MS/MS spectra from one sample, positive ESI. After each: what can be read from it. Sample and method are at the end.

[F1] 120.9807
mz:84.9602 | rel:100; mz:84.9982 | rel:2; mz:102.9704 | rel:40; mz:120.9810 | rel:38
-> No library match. No formula scored well. Mass differences fit H2O to 102.9704, 2 H2O to 84.9602. Retention time: 599 s.

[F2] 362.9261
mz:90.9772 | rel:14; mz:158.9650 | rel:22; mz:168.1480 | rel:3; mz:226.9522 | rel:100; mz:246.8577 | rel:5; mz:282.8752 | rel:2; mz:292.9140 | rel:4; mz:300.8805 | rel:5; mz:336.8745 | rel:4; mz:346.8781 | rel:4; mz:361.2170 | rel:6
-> Reads as inorganic or metal-containing ion. Retention time: 597 s.

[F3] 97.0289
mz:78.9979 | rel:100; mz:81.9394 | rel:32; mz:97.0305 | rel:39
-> Ion formula probably C5H5O2+. A better scan would help confirm this. Retention time: 601 s.

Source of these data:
Organism: Homo sapiens
Instrument: maXis
This injection: extract: ethanol-water 1:1; method: C18 reverse phase, ESI positive, maXis; clinical group: healthy; material: facial skin swab
Dataset: Shiseido skin samples
Keywords: skin, beauty products
